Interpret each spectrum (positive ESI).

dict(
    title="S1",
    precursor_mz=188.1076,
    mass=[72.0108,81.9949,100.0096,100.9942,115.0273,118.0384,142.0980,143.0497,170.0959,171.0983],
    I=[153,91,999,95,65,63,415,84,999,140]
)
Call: Best ion formula, uncertain: C12H14NO+. Much of the strong signal is not assigned to this ion. RT = 2.8 min

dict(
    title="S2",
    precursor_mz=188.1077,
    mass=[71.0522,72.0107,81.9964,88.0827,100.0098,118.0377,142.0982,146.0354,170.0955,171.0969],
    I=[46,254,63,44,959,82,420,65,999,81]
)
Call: Best ion formula, uncertain: C12H14NO+. RT = 2.9 min

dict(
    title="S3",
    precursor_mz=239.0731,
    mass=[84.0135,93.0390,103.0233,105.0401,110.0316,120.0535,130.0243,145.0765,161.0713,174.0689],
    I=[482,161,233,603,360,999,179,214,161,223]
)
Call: Unknown. RT = 2.9 min

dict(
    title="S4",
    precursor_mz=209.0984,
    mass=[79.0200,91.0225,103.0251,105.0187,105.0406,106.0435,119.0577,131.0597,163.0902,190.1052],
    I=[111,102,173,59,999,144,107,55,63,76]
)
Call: Unassigned. RT = 2.9 min

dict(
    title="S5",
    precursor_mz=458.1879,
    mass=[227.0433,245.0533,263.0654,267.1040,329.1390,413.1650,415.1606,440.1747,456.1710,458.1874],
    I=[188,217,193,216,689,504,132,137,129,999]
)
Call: Mass differences fit H2O to 440.1747, CH3NO to 413.1650. RT = 3.1 min

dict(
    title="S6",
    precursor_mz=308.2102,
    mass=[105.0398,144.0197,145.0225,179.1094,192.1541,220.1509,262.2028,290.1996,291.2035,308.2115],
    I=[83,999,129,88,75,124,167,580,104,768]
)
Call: Mass differences fit H2O to 290.1996. Tentative formulas, best first: C13H31N3O3P+, score 0.18. RT = 3.6 min

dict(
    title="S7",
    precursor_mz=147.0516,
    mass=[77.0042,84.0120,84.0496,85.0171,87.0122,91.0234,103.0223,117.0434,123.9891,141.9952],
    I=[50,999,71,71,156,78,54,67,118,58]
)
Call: Best ion formula, uncertain: C3H7N4O3+. Much of the strong signal is not assigned to this ion. RT = 3.6 min

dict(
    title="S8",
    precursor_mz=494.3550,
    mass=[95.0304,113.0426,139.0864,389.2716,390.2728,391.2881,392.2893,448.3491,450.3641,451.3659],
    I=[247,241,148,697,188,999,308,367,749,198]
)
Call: Mass differences fit CO2 to 450.3641, CH2O2 to 448.3491. RT = 3.7 min

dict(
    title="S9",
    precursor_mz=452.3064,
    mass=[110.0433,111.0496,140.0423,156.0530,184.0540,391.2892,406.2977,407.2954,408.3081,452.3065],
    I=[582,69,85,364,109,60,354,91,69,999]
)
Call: No confident match or formula. RT = 3.7 min

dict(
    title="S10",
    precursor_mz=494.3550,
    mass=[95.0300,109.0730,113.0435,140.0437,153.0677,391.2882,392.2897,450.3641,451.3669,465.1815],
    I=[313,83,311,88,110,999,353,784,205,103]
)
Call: Mass differences fit CO2 to 450.3641. RT = 3.7 min

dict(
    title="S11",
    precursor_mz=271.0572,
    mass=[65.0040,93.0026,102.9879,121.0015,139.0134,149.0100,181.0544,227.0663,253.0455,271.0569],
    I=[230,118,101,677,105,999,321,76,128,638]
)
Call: Mass differences fit H2O to 253.0455, C5H8O4 to 139.0134. Low-mass fragments fit 139.0134 C5H3N2O3+. RT = 3.8 min

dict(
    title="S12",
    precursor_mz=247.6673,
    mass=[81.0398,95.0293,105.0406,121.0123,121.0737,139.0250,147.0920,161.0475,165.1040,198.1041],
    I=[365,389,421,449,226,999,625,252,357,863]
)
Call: No annotation. RT = 3.8 min

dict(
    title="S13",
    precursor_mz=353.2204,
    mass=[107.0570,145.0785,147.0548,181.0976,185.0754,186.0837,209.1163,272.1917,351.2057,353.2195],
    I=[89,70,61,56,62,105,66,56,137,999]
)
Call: Best ion formula, uncertain: C20H30N2NaO2+. This scan alone may not settle the call. RT = 4.0 min

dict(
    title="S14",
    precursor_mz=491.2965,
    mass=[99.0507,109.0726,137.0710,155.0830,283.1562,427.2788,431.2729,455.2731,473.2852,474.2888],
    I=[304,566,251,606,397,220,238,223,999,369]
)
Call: Mass differences fit H2O to 473.2852, 2 H2O to 455.2731, C2H4O2 to 431.2729, CH2O2 + H2O to 427.2788. Low-mass fragments fit 137.0710 C7H9N2O+. RT = 4.0 min

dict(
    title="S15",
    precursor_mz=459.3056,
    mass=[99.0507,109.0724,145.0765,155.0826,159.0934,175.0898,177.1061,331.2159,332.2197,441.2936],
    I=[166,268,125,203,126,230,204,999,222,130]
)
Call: Mass differences fit H2O to 441.2936. RT = 4.1 min

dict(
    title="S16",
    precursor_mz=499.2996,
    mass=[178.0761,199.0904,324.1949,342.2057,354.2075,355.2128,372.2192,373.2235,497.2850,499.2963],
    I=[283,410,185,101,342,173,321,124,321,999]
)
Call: No confident match or formula. RT = 4.1 min

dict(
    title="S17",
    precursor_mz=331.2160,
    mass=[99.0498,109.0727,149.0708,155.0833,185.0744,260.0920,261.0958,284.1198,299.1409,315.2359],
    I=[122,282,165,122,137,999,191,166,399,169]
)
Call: Not annotated. RT = 4.1 min

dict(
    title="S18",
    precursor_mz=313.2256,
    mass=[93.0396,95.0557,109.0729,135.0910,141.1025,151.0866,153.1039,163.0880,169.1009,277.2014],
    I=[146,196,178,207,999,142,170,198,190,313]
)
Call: Low-mass fragments fit 169.1009 C13H13+, 141.1025 C7H13N2O+, 135.0910 C8H11N2+. RT = 4.1 min

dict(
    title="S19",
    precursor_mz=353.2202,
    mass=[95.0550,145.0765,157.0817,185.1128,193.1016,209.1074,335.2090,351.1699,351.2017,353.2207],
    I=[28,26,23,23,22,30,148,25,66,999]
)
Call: Best ion formula, uncertain: C20H30N2NaO2+. This scan alone may not settle the call. RT = 4.1 min

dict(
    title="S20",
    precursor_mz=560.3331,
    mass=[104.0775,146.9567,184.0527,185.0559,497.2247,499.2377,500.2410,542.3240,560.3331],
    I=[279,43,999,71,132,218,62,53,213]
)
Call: Tentative formulas, best first: C30H46N3O7+, score 0.18. RT = 4.2 min

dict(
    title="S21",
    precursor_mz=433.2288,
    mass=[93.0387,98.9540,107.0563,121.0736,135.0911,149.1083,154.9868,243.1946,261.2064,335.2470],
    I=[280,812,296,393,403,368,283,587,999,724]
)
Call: Low-mass fragments fit 135.0911 C8H11N2+. RT = 4.2 min

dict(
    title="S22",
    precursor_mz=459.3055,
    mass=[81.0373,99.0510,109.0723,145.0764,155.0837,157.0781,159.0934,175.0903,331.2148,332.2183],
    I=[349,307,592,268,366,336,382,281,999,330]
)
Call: Low-mass fragments fit 145.0764 C9H9N2+. RT = 4.2 min

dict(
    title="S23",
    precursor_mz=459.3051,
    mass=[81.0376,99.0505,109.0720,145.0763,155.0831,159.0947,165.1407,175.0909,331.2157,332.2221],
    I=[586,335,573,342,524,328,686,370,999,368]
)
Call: Low-mass fragments fit 145.0763 C9H9N2+. RT = 4.3 min

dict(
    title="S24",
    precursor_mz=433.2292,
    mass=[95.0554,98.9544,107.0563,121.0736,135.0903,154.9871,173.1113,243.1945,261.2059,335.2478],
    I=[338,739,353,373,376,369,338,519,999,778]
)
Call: Not annotated. RT = 4.3 min

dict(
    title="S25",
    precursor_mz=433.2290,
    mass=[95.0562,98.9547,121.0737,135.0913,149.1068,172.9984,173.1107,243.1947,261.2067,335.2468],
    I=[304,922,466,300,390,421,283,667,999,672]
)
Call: Low-mass fragments fit 149.1068 C9H13N2+, 135.0913 C8H11N2+. RT = 4.3 min

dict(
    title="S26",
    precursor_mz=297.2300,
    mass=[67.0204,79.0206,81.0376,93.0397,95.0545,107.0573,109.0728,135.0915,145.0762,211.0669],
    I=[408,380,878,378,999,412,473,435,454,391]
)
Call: Low-mass fragments fit 135.0915 C8H11N2+. RT = 4.3 min

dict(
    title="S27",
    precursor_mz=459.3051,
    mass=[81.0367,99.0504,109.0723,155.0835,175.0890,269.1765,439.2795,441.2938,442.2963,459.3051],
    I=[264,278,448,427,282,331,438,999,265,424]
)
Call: Mass differences fit H2O to 441.2938. RT = 4.3 min

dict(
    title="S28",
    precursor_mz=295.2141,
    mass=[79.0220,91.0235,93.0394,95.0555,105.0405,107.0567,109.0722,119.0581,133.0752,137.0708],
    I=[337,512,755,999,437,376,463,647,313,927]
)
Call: Low-mass fragments fit 133.0752 C8H9N2+. RT = 4.4 min

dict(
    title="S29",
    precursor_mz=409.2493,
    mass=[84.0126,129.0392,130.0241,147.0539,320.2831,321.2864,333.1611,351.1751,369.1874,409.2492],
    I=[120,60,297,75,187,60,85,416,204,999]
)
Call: Best ion formula, uncertain: C25H33N2O3+. Much of the strong signal is not assigned to this ion. RT = 4.4 min

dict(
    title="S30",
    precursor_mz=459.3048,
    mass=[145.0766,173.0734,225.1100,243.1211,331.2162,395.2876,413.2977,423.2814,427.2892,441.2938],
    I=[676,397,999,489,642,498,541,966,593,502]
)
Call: Mass differences fit H2O to 441.2938, 2 H2O to 423.2814, CH2O2 to 413.2977, CH2O2 + H2O to 395.2876. RT = 4.4 min

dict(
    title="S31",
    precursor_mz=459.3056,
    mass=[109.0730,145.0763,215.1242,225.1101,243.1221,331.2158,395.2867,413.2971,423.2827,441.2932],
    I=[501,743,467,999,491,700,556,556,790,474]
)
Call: Mass differences fit H2O to 441.2932, 2 H2O to 423.2827. Low-mass fragments fit 145.0763 C9H9N2+. RT = 4.4 min

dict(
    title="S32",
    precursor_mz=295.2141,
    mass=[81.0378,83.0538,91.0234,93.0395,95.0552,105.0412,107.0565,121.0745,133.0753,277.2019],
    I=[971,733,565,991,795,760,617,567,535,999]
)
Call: Mass differences fit H2O to 277.2019. Low-mass fragments fit 133.0753 C8H9N2+. RT = 4.5 min

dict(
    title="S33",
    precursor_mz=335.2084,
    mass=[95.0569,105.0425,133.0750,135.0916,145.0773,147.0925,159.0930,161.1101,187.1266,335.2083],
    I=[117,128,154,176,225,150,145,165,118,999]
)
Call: Low-mass fragments fit 135.0916 C8H11N2+. RT = 4.5 min

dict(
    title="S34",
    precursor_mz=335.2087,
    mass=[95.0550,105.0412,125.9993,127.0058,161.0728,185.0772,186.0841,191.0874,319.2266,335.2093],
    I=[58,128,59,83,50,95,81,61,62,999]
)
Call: Unassigned. RT = 4.6 min

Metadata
Sample origin: Chlorophyllum brunneum
MS platform: impact HD
Extract: methanol
Material: mushroom fruiting body tissue
Setting: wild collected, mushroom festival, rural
Title: Mount Pisgah Mushrooms 2019 Samples
Repository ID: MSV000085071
